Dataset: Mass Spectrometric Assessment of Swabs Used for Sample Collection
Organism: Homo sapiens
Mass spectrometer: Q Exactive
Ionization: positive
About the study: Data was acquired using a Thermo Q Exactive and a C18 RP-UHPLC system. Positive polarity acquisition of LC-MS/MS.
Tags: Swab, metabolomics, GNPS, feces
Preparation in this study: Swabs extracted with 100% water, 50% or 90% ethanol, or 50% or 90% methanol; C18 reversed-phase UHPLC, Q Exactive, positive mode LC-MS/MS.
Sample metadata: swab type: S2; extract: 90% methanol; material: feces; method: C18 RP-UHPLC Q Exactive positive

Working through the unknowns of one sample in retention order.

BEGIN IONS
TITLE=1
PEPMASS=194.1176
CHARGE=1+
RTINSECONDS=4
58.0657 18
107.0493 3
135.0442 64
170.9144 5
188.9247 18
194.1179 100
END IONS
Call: Tentatively (4-carboxyphenyl)methyl-trimethylazanium, C[N+](C)(C)Cc1ccc(C(=O)O)cc1 or a related isomer (C11H16NO2, [M]+). Class: Benzene and substituted derivatives. (p = 0.52).
Peaks: 194.1179 = C11H16NO2+ precursor; 135.0442 = C8H7O2+ (C3H9N lost); 107.0493 = C7H7O+ (C4H9NO lost); 58.0657 = C3H8N+
Candidates for C11H16NO2 [M]+, with the chance of each: (4-carboxyphenyl)methyl-trimethylazanium, C[N+](C)(C)Cc1ccc(C(=O)O)cc1: 39%; (3-carboxyphenyl)methyl-trimethylazanium, C[N+](C)(C)Cc1cccc(C(=O)O)c1: 3%; not listed: 58%

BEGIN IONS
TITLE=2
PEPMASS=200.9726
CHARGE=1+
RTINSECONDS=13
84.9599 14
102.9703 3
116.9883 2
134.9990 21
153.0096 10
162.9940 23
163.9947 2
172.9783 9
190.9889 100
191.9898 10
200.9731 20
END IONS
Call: Reads as calcium adduct ion (CaC8H3NO3+). (p = 0.93)

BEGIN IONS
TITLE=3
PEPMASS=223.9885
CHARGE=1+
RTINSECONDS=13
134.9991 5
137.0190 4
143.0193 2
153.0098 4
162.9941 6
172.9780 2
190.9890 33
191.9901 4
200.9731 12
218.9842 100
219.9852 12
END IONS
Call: Likely metal adduct ion. (p = 0.58)

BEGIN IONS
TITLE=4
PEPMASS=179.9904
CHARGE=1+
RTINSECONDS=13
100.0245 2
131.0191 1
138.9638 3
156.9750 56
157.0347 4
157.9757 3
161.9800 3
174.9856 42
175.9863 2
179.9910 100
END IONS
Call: Likely inorganic or metal-containing ion. (p = 0.80)

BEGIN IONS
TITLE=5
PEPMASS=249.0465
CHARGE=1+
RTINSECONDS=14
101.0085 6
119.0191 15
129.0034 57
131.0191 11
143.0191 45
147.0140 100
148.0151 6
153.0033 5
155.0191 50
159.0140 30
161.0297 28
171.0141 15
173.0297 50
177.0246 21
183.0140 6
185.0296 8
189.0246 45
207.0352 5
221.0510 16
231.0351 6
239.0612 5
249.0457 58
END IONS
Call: Precursor loses CO to 221.0510, C2H4O2 to 189.0246.

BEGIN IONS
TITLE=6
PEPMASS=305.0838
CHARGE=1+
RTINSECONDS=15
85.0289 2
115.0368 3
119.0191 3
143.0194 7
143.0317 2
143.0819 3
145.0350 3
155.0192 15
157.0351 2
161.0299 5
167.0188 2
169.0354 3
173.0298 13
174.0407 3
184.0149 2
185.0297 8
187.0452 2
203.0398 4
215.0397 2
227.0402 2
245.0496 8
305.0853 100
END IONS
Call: Ranked ion formulas (unconfirmed): C10H18NaO9+ (63% of fragment height). Precursor loses C6H10O5 to 143.0317. Small ions: 85.0289 C4H5O2+.

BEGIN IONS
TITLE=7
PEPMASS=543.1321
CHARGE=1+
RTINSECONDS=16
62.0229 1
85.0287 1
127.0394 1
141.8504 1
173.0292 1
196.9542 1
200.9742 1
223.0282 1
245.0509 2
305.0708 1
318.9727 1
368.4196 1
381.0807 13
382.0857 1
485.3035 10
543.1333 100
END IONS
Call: Ion formula probably C21H28NaO15+. (p = 0.61).
Peaks: 543.1333 = C21H28NaO15+ precursor; 381.0807 = C15H18NaO10+; 305.0708 = C8H17O12+; 245.0509 = C6H13O10+; 196.9542 = CH2NaO10+; 173.0292 = C3H9O8+; 127.0394 = C6H7O3+; 85.0287 = C4H5O2+

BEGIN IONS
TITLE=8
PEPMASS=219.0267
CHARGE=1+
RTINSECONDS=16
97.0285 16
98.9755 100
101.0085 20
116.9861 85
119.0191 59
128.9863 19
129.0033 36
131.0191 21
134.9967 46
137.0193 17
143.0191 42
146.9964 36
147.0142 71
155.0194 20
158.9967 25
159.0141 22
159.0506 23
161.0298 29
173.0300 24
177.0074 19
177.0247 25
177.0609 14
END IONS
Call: Small ions: 97.0285 C5H5O2+.
